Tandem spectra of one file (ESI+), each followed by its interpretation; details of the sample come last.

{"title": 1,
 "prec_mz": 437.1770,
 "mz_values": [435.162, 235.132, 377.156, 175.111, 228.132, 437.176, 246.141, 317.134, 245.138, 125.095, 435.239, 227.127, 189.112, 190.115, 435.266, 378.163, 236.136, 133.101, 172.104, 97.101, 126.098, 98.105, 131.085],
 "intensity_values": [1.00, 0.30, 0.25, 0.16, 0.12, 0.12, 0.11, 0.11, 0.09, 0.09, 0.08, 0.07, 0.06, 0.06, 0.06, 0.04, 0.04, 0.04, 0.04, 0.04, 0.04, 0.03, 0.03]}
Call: Ion C20H30NaO9+, likely [M+Na]+ of C20H30O9; structure open. Eluted at 4.8 min.

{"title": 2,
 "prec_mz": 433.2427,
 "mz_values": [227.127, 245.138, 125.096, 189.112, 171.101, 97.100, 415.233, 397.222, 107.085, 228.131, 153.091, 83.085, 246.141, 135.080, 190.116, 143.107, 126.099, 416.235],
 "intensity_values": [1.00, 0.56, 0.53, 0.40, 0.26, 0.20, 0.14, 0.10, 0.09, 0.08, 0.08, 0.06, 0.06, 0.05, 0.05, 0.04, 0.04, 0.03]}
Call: Likely magnesium adduct ion: MgC18H39N3O5S+. Estimated probability 0.54. Eluted at 4.9 min.

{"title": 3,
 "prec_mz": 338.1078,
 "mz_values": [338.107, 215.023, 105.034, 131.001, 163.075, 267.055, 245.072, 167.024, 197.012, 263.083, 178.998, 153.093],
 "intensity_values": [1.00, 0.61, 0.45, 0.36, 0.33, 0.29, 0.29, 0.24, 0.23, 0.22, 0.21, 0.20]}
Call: Ion formula probably C18H18NaO5+. What was isolated is the M+1 isotope of that ion. Eluted at 4.9 min.

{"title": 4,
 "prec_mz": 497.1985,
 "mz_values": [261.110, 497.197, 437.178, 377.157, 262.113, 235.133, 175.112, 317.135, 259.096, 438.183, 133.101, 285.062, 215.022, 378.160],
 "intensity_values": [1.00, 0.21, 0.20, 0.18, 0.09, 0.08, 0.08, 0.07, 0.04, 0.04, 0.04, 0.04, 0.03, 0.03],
 "annotation": ["C13H18NaO4+", "C22H34NaO11+ precursor", "C20H30NaO9+", "", "", "C14H19O3+", "C12H15O+", "C16H22NaO5+", "C15H15O4+", "", "", "", "", ""]}
Call: Ion formula probably C22H34NaO11+. This scan alone may not settle the call. Estimated probability 0.72. Eluted at 4.9 min.

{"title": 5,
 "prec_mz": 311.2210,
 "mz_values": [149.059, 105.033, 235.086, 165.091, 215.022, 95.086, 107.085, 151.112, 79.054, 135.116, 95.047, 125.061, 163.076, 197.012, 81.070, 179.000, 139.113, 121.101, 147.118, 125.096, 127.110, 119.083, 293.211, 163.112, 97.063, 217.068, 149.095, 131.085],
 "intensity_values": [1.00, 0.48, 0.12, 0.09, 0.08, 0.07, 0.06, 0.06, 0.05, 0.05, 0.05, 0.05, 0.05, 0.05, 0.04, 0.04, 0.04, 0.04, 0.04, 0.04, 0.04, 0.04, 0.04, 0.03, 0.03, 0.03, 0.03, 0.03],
 "annotation": ["C9H9O2+", "C7H5O+", "", "C10H13O2+", "", "C7H11+", "C8H11+", "C10H15O+", "C6H7+", "C10H15+", "", "", "", "", "C6H9+", "", "", "", "", "", "", "", "", "", "", "", "", ""]}
Call: Ion C18H31O4+, likely [M+H]+ of C18H30O4; structure open. Estimated probability 0.75. Eluted at 4.9 min.

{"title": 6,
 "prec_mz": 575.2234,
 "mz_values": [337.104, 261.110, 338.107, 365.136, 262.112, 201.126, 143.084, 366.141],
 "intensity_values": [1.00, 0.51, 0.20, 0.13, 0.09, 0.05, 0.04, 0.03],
 "annotation": ["C18H18NaO5+", "C13H18NaO4+", "", "", "", "C14H17O+", "C11H11+", ""]}
Call: Ion formula probably C31H36NaO9+. Estimated probability 0.60. Eluted at 5.0 min.

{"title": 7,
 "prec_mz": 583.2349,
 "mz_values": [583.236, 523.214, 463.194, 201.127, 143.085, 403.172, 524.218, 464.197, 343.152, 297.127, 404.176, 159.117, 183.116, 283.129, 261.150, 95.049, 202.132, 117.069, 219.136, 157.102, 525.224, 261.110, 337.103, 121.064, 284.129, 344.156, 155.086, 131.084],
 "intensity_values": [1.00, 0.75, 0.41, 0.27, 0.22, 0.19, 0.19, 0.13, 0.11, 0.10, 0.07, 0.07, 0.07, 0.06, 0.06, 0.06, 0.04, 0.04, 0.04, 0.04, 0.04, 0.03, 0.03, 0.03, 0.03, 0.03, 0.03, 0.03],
 "annotation": ["C26H40NaO13+ precursor", "C24H36NaO11+", "", "C14H17O+", "C11H11+", "C20H28NaO7+", "", "", "C18H24NaO5+", "C22H17O+", "", "C12H15+", "C14H15+", "C16H20NaO3+", "", "C6H7O+", "", "C9H9+", "C12H20NaO2+", "", "", "C13H18NaO4+", "", "C8H9O+", "", "", "", ""]}
Call: Ion formula probably C26H40NaO13+. Estimated probability 0.58. Eluted at 5.1 min.

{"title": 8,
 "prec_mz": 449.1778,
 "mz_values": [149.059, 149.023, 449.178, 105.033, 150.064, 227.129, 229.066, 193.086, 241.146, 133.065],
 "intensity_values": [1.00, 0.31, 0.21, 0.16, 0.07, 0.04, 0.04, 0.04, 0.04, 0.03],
 "annotation": ["C9H9O2+", "C8H5O3+", "C21H30NaO9+ precursor", "C7H5O+", "", "", "", "", "", ""]}
Call: Ion formula probably C21H30NaO9+. This scan alone may not settle the call. Estimated probability 0.88. Eluted at 5.1 min.

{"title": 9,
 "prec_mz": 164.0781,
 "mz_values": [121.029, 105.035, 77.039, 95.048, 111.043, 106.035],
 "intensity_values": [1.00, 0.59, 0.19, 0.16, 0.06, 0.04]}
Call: Composition C10H11O2+; not identified further. What was isolated is the M+1 isotope of that ion. Estimated probability 0.93. Eluted at 5.1 min.

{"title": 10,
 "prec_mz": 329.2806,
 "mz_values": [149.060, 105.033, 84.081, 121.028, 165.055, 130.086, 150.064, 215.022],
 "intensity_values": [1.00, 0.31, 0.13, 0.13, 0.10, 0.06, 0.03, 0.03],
 "annotation": ["C9H9O2+", "C7H5O+", "C5H10N+", "C7H5O2+", "", "C6H12NO2+", "", ""]}
Call: Ion C18H37N2O3+, likely [M+H]+ of C18H36N2O3; structure open. Class: Carboxylic acids and derivatives. Estimated probability 0.71. Eluted at 5.2 min.
Ranked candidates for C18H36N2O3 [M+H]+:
- Lauroyl Lysine, CCCCCCCCCCCC(=O)NCCCCC(N)C(=O)O, p=0.09
- Lys-C12:0, CCCCCCCCCCCC(=O)NC(CCCCN)C(=O)O, p=0.07
- not listed, p=0.84

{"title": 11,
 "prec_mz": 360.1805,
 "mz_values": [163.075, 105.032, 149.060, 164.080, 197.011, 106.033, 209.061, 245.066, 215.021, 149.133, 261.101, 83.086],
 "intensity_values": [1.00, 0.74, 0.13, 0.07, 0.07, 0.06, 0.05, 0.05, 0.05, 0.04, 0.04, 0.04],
 "annotation": ["C10H11O2+", "C7H5O+", "C9H9O2+", "", "", "", "", "", "", "", "", "C6H11+"]}
Call: [M+NH4]+ of C20H22O5; best candidate, uncertain: Di(propylene glycol) dibenzoate, CC(COCC(C)OC(=O)c1ccccc1)OC(=O)c1ccccc1. Class: Benzene and substituted derivatives. Estimated probability 0.61. Eluted at 5.2 min.
Ranked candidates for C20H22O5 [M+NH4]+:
- Di(propylene glycol) dibenzoate, CC(COCC(C)OC(=O)c1ccccc1)OC(=O)c1ccccc1, p=0.61
- 2-(2-benzoyloxypropoxy)propyl benzoate, CC(COC(=O)c1ccccc1)OCC(C)OC(=O)c1ccccc1, p=0.14
- 2-(1-benzoyloxypropan-2-yloxy)propyl benzoate, CC(COC(=O)c1ccccc1)OC(C)COC(=O)c1ccccc1, p=0.06
- 3-(3-benzoyloxypropoxy)propyl benzoate, O=C(OCCCOCCCOC(=O)c1ccccc1)c1ccccc1, p=0.04
- not listed, p=0.15

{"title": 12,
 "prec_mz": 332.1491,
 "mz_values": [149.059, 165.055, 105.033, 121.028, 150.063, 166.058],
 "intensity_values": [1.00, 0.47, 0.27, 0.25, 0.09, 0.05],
 "annotation": ["C9H9O2+ (piece *CCOC(=O)c1ccccc1)", "C9H9O3+ (piece *OCCOC(=O)c1ccccc1)", "C7H5O+ benzoyl", "C7H5O2+ (piece *OC(=O)c1ccccc1)", "", ""]}
Call: Likely Diethylene glycol dibenzoate, O=C(OCCOCCOC(=O)c1ccccc1)c1ccccc1 (C18H18O5, [M+NH4]+). This scan alone may not settle the call. Estimated probability 0.85. Eluted at 5.2 min.
Ranked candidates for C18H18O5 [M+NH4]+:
- Diethylene glycol dibenzoate, O=C(OCCOCCOC(=O)c1ccccc1)c1ccccc1, p=0.85
- not listed, p=0.15

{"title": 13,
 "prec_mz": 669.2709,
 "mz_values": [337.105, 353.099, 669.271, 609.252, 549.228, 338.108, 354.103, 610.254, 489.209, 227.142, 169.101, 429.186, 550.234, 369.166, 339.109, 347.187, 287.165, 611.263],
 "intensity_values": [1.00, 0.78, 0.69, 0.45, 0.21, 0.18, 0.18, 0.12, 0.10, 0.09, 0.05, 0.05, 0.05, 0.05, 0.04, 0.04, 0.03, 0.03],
 "annotation": ["", "", "C30H46NaO15+ precursor", "", "C26H38NaO11+", "", "", "", "C24H34NaO9+", "C16H19O+", "C13H13+", "C22H30NaO7+", "", "C20H26NaO5+", "", "", "", ""]}
Call: Ion formula probably C30H46NaO15+. Estimated probability 0.69. Eluted at 5.3 min.

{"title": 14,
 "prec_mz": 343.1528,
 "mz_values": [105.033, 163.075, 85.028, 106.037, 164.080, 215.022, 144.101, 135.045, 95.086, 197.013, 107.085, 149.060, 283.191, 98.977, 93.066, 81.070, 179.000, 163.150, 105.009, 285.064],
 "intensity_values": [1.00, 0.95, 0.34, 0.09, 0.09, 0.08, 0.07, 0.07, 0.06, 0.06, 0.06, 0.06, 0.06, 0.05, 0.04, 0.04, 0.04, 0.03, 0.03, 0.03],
 "annotation": ["C7H5O+", "C10H11O2+", "C4H5O2+", "", "", "", "", "", "C7H11+", "", "C8H11+", "", "", "", "", "C6H9+", "", "", "", ""]}
Call: Tentatively Di(propylene glycol) dibenzoate, CC(COCC(C)OC(=O)c1ccccc1)OC(=O)c1ccccc1 or a related isomer (C20H22O5, [M+H]+). This scan alone may not settle the call. Estimated probability 0.62. Eluted at 5.3 min.
Ranked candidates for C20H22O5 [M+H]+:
- Di(propylene glycol) dibenzoate, CC(COCC(C)OC(=O)c1ccccc1)OC(=O)c1ccccc1, p=0.40
- 2-(2-benzoyloxypropoxy)propyl benzoate, CC(COC(=O)c1ccccc1)OCC(C)OC(=O)c1ccccc1, p=0.09
- 3-(3-benzoyloxypropoxy)propyl benzoate, O=C(OCCCOCCCOC(=O)c1ccccc1)c1ccccc1, p=0.07
- 3-(2-benzoyloxypropoxy)propyl benzoate, CC(COCCCOC(=O)c1ccccc1)OC(=O)c1ccccc1, p=0.03
- not listed, p=0.41

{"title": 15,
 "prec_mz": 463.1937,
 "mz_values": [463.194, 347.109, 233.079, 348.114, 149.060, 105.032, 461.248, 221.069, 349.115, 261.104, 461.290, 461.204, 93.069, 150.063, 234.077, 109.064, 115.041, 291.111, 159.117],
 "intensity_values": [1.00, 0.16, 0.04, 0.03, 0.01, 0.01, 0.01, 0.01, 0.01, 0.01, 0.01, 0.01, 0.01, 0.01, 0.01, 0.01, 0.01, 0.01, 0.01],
 "annotation": ["C22H32NaO9+ precursor", "C16H20NaO7+", "", "", "C9H9O2+", "", "", "", "", "", "", "", "", "", "", "", "", "", ""]}
Call: Ion formula probably C22H32NaO9+. This scan alone may not settle the call. Estimated probability 0.79. Eluted at 5.3 min.

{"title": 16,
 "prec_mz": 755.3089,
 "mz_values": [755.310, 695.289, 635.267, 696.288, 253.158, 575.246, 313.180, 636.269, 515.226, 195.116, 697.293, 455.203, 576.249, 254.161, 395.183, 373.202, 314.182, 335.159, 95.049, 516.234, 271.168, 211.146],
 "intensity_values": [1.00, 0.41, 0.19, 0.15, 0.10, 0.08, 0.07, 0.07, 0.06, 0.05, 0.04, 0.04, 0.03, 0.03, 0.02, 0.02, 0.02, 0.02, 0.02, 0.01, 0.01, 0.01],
 "annotation": ["C34H52NaO17+ precursor", "", "", "", "C18H21O+", "C28H40NaO11+", "C20H25O3+", "", "C26H36NaO9+", "C15H15+", "", "C24H32NaO7+", "", "", "", "C22H29O5+", "", "", "", "", "", ""]}
Call: Ion formula probably C34H52NaO17+. Estimated probability 0.67. Eluted at 5.5 min.

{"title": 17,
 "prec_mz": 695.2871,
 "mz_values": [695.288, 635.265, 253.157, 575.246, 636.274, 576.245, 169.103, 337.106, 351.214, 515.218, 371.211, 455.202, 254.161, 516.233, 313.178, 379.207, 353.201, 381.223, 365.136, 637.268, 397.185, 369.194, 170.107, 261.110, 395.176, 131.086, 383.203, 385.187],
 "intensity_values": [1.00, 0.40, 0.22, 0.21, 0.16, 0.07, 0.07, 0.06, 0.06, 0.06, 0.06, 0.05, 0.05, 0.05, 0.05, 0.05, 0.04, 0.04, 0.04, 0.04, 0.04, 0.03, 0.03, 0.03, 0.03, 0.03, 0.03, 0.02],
 "annotation": ["C32H48NaO15+ precursor", "C30H44NaO13+", "C18H21O+", "", "", "", "", "C20H17O5+", "C18H32NaO5+", "", "", "C24H32NaO7+", "", "C26H37NaO9+•", "", "C19H32NaO6+", "", "C19H34NaO6+", "C20H22NaO5+", "", "C20H29O8+", "", "", "C13H18NaO4+", "", "C10H11+", "C18H32NaO7+", ""]}
Call: Ion C32H48NaO15+, likely [M+Na]+ of C32H48O15; structure open. Estimated probability 0.79. Eluted at 5.5 min.

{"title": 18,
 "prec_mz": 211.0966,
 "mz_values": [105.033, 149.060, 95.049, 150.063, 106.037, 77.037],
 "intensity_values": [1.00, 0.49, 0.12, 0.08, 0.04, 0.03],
 "annotation": ["C7H5O+ benzoyl", "C9H9O2+ (piece *CCOC(=O)c1ccccc1)", "C6H7O+", "", "", ""]}
Call: Likely 2-(2-Hydroxyethoxy)ethyl benzoate, O=C(OCCOCCO)c1ccccc1 (C11H14O4, [M+H]+). Class: Benzene and substituted derivatives. Estimated probability 0.75. Eluted at 5.5 min.
Ranked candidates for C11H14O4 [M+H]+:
- 2-(2-Hydroxyethoxy)ethyl benzoate, O=C(OCCOCCO)c1ccccc1, p=0.75
- not listed, p=0.25

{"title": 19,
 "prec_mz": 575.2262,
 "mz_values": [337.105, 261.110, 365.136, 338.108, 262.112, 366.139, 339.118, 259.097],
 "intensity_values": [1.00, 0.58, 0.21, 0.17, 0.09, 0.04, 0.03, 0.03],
 "annotation": ["", "C13H18NaO4+", "", "", "", "", "", ""]}
Call: Ion formula probably C31H36NaO9+. Estimated probability 0.60. Eluted at 5.6 min.

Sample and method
Source: Homo sapiens
Instrument: maXis
Preparation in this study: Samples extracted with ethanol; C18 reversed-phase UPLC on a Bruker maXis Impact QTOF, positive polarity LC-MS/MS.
Method: C18 RP-UPLC maXis Impact positive mode
Material: feces
Clinical group: healthy late preterm infant
MassIVE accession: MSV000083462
